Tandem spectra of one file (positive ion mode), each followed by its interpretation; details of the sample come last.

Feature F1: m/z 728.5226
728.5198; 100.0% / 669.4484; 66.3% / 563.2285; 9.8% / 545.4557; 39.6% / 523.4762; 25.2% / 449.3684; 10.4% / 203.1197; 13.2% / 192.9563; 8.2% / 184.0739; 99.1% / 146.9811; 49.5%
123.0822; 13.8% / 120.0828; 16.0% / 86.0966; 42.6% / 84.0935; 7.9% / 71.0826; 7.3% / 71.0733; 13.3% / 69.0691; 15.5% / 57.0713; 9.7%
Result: Tentative composition C38H76NNaO8P+. Likely class: Glycerophospholipids. It comes off at 946 s.
Peaks:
- 728.5198 C38H76NNaO8P+ precursor
- 669.4484 C35H67NaO8P+
- 146.9811 C2H5NaO4P+
- 123.0822 C8H11O+
- 86.0966 C5H12N+
- 69.0691 C5H9+
- 57.0713 C4H9+

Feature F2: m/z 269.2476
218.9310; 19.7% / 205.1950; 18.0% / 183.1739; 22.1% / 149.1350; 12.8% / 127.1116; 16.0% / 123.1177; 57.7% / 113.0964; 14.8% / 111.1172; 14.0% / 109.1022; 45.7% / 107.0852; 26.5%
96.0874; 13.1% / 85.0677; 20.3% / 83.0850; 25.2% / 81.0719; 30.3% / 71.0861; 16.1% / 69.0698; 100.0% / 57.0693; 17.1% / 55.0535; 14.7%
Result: Ion C17H33O2+, likely [M+H]+ of C17H32O2; structure open. It comes off at 947 s.
Peaks:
- 205.1950 C15H25+
- 183.1739 C12H23O+
- 127.1116 C8H15O+
- 123.1177 C9H15+
- 113.0964 C7H13O+
- 111.1172 C8H15+
- 109.1022 C8H13+
- 107.0852 C8H11+
- 83.0850 C6H11+
- 71.0861 C5H11+
- 69.0698 C5H9+
- 57.0693 C4H9+
- 55.0535 C4H7+

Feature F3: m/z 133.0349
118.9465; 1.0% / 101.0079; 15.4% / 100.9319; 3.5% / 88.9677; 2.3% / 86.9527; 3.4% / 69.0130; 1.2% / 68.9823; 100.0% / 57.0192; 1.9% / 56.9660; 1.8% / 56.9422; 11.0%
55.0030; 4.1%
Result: Probably not a sample metabolite as such: magnesium adduct ion, MgC3H9O4+. It comes off at 949 s.

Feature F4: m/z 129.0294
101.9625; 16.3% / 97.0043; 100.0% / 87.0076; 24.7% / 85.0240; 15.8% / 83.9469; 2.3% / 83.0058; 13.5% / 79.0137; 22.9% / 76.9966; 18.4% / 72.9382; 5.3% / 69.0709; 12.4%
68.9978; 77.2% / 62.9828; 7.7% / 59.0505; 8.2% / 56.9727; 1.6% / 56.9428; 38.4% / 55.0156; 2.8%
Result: Ion C4H5N2O3+, likely [M+H]+ of C4H4N2O3; structure open. It comes off at 954 s.
Candidates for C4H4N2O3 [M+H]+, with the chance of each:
- Barbituric acid, O=C1CC(=O)NC(=O)N1 (0.23)
- 2-methoxy-1H-imidazole-4,5-dione, COC1=NC(=O)C(=O)N1 (0.03)
- not listed (0.74)
Peaks:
- 97.0043 C3HN2O2+
- 87.0076 C3H3O3+
- 68.9978 C3HO2+

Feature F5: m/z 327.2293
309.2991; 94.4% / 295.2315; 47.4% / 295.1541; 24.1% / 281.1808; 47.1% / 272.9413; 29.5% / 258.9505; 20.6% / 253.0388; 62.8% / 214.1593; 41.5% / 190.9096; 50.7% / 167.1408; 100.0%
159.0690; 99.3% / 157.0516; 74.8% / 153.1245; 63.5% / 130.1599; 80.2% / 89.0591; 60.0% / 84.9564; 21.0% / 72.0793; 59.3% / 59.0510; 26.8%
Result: Formula: undetermined. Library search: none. It comes off at 959 s.

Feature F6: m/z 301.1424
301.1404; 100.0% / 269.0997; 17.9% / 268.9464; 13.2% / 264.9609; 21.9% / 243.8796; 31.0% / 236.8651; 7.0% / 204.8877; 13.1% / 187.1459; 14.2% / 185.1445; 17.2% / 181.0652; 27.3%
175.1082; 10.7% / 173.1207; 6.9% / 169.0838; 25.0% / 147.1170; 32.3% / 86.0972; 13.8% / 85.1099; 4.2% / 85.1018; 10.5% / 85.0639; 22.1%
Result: Formula: undetermined. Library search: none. It comes off at 960 s.

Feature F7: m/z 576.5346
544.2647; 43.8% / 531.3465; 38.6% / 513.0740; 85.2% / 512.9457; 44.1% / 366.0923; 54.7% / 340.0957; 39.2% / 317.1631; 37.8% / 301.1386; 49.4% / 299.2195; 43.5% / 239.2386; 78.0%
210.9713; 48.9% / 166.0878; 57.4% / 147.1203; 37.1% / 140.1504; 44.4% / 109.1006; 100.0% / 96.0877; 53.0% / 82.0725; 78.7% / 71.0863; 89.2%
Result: Formula: undetermined. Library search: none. It comes off at 962 s.

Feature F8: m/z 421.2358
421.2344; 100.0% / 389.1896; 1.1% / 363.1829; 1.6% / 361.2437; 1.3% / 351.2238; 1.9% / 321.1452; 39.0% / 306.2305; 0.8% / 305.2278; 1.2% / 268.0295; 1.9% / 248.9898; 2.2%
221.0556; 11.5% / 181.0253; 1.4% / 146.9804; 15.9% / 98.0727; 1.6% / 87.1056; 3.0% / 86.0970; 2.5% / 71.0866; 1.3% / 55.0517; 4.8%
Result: Likely Tri(butoxyethyl)phosphate, CCCCOCCOP(=O)(OCCOCCCC)OCCOCCCC or a close isomer (C18H39O7P, [M+Na]+). It comes off at 965 s.
Candidates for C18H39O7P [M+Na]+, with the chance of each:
- Tri(butoxyethyl)phosphate, CCCCOCCOP(=O)(OCCOCCCC)OCCOCCCC (0.47)
- not listed (0.53)
Peaks:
- 421.2344 C18H39NaO7P+ precursor
- 321.1452 C12H27NaO6P+
- 221.0556 C6H15NaO5P+

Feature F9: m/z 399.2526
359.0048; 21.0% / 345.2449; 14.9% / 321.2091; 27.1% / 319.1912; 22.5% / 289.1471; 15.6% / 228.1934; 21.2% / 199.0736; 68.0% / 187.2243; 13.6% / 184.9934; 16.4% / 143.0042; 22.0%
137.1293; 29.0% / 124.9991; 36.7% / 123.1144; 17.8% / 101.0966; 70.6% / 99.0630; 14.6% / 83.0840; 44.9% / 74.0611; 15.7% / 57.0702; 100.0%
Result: [M+H]+ of C18H39O7P; best candidate, uncertain: Tri(butoxyethyl)phosphate, CCCCOCCOP(=O)(OCCOCCCC)OCCOCCCC. It comes off at 967 s.

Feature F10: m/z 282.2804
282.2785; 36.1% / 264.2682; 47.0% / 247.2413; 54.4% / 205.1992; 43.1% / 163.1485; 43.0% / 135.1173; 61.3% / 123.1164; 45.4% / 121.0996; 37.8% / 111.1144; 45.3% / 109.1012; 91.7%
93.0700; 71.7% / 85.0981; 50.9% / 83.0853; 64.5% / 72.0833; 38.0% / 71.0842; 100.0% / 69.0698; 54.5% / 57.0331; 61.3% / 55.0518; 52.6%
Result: Composition C18H36NO+; not identified further. It comes off at 967 s.
Peaks:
- 282.2785 C18H36NO+ precursor
- 264.2682 C18H34N+
- 247.2413 C18H31+
- 135.1173 C10H15+
- 123.1164 C9H15+
- 109.1012 C8H13+
- 93.0700 C7H9+
- 83.0853 C6H11+
- 69.0698 C5H9+
- 57.0331 C3H5O+

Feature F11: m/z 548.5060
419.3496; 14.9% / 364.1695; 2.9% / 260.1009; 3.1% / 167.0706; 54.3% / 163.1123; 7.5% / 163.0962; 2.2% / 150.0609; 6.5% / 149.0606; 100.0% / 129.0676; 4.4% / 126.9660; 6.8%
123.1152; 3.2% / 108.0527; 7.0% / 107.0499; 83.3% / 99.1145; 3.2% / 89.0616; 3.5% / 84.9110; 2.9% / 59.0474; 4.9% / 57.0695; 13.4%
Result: [M+NH4]+ of C35H62O3; a weak lead is Irganox 1076, CCCCCCCCCCCCCCCCCCOC(=O)CCc1cc(C(C)(C)C)c(O)c(C(C)(C)C)c1 or something close to it. It comes off at 968 s.
Candidates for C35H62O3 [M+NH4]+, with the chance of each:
- Irganox 1076, CCCCCCCCCCCCCCCCCCOC(=O)CCc1cc(C(C)(C)C)c(O)c(C(C)(C)C)c1 (0.64)
- not listed (0.36)
Peaks:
- 167.0706 C9H11O3+
- 163.1123 C11H15O+
- 149.0606 C9H9O2+
- 107.0499 C7H7O+
- 57.0695 C4H9+

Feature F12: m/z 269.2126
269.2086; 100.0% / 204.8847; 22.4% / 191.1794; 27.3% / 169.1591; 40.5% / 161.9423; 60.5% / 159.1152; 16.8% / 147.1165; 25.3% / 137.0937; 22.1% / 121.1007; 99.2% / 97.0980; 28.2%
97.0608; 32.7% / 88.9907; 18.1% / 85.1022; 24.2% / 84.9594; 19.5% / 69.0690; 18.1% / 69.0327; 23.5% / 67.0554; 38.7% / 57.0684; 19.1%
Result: Formula: undetermined. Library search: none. It comes off at 971 s.

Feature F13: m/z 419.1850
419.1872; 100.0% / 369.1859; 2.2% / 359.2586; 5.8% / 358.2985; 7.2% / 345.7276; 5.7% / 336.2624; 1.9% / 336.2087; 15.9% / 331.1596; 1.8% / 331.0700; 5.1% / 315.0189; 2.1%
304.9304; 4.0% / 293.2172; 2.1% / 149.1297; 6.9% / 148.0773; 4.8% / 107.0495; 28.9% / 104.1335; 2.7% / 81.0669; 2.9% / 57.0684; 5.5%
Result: Tentative composition C24H28NaO5+. This ion alone may not settle the call. It comes off at 974 s.
Peaks:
- 419.1872 C24H28NaO5+ precursor
- 107.0495 C7H7O+

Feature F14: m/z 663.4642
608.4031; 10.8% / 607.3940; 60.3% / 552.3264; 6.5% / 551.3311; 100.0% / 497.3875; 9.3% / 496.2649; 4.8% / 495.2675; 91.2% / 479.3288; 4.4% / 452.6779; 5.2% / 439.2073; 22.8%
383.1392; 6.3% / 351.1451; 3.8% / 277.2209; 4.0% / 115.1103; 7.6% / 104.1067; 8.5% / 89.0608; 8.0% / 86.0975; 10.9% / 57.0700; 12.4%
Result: Formula: undetermined. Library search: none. It comes off at 976 s.

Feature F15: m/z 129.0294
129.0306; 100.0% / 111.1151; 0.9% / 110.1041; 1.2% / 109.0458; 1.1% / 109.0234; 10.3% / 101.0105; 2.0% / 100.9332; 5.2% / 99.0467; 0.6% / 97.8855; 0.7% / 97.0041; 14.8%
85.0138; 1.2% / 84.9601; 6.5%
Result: Precursor loses HF to 109.0234, CH4O to 97.0041. Formula: undetermined. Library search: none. It comes off at 976 s.

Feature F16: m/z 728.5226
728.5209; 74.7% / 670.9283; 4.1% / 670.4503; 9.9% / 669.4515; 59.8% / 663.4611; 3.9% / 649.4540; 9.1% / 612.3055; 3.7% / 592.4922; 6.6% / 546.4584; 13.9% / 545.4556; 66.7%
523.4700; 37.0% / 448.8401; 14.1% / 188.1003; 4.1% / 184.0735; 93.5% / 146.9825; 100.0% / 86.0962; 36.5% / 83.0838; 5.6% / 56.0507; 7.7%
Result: Tentative composition C38H76NNaO8P+. Likely class: Glycerophospholipids. It comes off at 977 s.
Peaks:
- 728.5209 C38H76NNaO8P+ precursor
- 669.4515 C35H67NaO8P+
- 146.9825 C2H5NaO4P+
- 86.0962 C5H12N+
- 56.0507 C3H6N+

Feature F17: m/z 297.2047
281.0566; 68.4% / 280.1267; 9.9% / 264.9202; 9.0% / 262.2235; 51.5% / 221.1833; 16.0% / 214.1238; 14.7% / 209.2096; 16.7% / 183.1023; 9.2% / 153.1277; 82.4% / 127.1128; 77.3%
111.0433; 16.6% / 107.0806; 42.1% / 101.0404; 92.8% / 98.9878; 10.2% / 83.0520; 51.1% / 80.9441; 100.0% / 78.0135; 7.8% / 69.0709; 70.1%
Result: Composition C15H30NaO4+; not identified further. This ion alone may not settle the call. It comes off at 978 s.

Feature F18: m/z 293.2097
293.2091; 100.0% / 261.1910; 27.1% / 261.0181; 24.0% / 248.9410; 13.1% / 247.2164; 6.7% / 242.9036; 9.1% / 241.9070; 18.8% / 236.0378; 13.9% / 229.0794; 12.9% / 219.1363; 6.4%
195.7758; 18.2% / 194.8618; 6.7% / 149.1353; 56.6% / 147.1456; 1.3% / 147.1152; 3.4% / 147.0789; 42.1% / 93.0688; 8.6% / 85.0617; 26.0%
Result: Tentative composition C16H30NaO3+. This ion alone may not settle the call. It comes off at 978 s.

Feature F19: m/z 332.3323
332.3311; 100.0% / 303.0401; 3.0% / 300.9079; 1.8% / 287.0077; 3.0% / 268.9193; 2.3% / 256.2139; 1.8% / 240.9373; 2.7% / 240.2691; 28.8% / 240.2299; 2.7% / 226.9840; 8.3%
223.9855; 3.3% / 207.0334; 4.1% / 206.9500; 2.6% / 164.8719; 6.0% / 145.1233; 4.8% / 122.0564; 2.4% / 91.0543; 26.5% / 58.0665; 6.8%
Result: [M]+ of C23H42N; a weak lead is Benzyl-dimethyl-tetradecylammonium, CCCCCCCCCCCCCC[N+](C)(C)Cc1ccccc1 or something close to it. Likely class: Benzene and substituted derivatives. It comes off at 991 s.
Candidates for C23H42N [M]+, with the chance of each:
- Benzyl-dimethyl-tetradecylammonium, CCCCCCCCCCCCCC[N+](C)(C)Cc1ccccc1 (0.56)
- not listed (0.44)
Peaks:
- 332.3311 C23H42N+ precursor
- 240.2691 C16H34N+
- 91.0543 C7H7+
- 58.0665 C3H8N+

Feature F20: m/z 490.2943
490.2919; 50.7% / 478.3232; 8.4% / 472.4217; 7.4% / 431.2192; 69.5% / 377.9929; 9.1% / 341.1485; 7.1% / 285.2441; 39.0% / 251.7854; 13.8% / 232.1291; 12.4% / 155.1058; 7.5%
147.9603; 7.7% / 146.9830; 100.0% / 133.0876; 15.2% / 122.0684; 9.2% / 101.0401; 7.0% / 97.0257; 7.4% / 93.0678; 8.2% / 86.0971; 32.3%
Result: Tentatively the lipid LPC 14:0 or its isomer PC O-14:0 (C22H46NO7P, [M+Na]+). It comes off at 991 s.
Peaks:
- 490.2919 C22H46NNaO7P+ precursor
- 431.2192 C19H37NaO7P+
- 285.2441 C17H33O3+
- 146.9830 C2H5NaO4P+
- 133.0876 C6H13O3+
- 101.0401 C8H5+
- 97.0257 C3H6NaO2+
- 86.0971 C5H12N+

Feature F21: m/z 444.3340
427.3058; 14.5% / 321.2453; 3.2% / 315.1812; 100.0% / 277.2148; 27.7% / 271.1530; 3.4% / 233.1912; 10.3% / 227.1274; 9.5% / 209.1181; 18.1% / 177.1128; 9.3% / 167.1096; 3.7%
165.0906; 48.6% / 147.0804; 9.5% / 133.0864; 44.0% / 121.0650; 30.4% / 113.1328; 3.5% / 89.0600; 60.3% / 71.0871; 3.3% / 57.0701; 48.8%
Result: [M+NH4]+ of C24H42O6, probably CC(C)(C)CC(C)(C)c1ccc(OCCOCCOCCOCCOCCO)cc1. Likely class: Benzene and substituted derivatives. It comes off at 992 s.
Candidates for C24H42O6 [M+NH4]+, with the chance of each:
- CC(C)(C)CC(C)(C)c1ccc(OCCOCCOCCOCCOCCO)cc1 (0.77)
- not listed (0.23)
Peaks:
- 427.3058 C24H43O6+
- 315.1812 C16H27O6+ (piece *c1ccc(OCCOCCOCCOCCOCCO)cc1)
- 233.1912 C16H25O+ (piece *CCOc1ccc(C(C)(C)CC(C)(C)C)cc1)
- 227.1274 C12H19O4+
- 209.1181 C12H17O3+
- 165.0906 C10H13O2+
- 147.0804 C10H11O+
- 121.0650 C8H9O+
- 57.0701 C4H9+ (piece *C(C)(C)C)

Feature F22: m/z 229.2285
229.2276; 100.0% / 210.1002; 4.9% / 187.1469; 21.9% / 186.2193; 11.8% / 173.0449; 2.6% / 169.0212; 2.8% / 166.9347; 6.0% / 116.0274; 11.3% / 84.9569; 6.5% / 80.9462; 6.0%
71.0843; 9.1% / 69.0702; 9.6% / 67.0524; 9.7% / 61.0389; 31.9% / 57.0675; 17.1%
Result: Ion C13H29N2O+, likely [M+H]+ of C13H28N2O; structure open. It comes off at 992 s.

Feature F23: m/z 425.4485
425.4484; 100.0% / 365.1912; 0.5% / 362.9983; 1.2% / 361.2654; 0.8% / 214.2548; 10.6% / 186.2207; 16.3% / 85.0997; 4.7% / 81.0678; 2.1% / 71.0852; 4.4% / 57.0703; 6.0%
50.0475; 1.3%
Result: Likely 1-dodecyl-3-tetradecylurea, CCCCCCCCCCCCCCNC(=O)NCCCCCCCCCCCC or a close isomer (C27H56N2O, [M+H]+). Likely class: Organic carbonic acids and derivatives. It comes off at 992 s.
Candidates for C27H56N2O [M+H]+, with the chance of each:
- 1-dodecyl-3-tetradecylurea, CCCCCCCCCCCCCCNC(=O)NCCCCCCCCCCCC (0.74)
- not listed (0.26)
Peaks:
- 425.4484 C27H57N2O+ precursor
- 214.2548 C14H32N+
- 186.2207 C12H28N+
- 71.0852 C5H11+
- 57.0703 C4H9+

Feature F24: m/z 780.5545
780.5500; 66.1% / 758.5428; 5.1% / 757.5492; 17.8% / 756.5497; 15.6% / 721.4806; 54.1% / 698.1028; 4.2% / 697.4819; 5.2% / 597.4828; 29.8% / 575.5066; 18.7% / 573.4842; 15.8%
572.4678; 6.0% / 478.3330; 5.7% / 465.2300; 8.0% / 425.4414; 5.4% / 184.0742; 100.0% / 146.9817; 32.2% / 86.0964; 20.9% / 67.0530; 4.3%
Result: Tentative composition C42H80NNaO8P+. It comes off at 994 s.
Peaks:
- 780.5500 C42H80NNaO8P+ precursor
- 721.4806 C39H71NaO8P+
- 478.3330 C24H49NO6P+
- 146.9817 C2H5NaO4P+
- 86.0964 C5H12N+

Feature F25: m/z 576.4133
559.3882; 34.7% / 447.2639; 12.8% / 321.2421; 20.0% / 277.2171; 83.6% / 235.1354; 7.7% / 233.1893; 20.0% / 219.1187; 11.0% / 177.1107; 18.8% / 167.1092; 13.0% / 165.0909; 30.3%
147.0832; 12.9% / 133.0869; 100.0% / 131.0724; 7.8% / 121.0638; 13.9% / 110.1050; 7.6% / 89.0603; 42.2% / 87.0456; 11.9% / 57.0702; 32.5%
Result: [M+NH4]+ of C30H54O9; best candidate, uncertain: Anapoe-X-114, CC(C)(C)CC(C)(C)c1ccc(OCCOCCOCCOCCOCCOCCOCCOCCO)cc1. It comes off at 996 s.
Candidates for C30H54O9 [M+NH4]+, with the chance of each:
- Anapoe-X-114, CC(C)(C)CC(C)(C)c1ccc(OCCOCCOCCOCCOCCOCCOCCOCCO)cc1 (0.52)
- CCCCCCCCc1ccc(OCCOCCOCCOCCOCCOCCOCCOCCO)cc1 (0.11)
- not listed (0.37)
Peaks:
- 559.3882 C30H55O9+
- 447.2639 C22H39O9+
- 277.2171 C18H29O2+
- 235.1354 C14H19O3+
- 233.1893 C16H25O+
- 219.1187 C17H15+
- 165.0909 C10H13O2+
- 133.0869 C6H13O3+
- 121.0638 C8H9O+
- 89.0603 C4H9O2+
- 87.0456 C4H7O2+
- 57.0702 C4H9+

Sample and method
Organism or sample type: Mus musculus
Mass spectrometer: 6545 Q-TOF LC/MS
Study design: Bronchoalveolar lavage fluid from mice with or without induced acute respiratory distress syndrome (ARDS) was profiled by untargeted LC-MS/MS. ARDS mice received sham, LPS, or engineered extracellular vesicles (IL4 or IL10) treatments, compared with healthy controls.
Treatment: ARDS, sham treatment
Latitude and longitude as deposited: 40.00 N, 83.02 W
Extract: chloroform-methanol-water (1:3:1)
Health: ARDS
Material: bronchoalveolar lavage fluid
Data set: Untargeted metabolomics of mice BALF (treatment of ARDS with EVs) (POS mode 1E4 1E3)
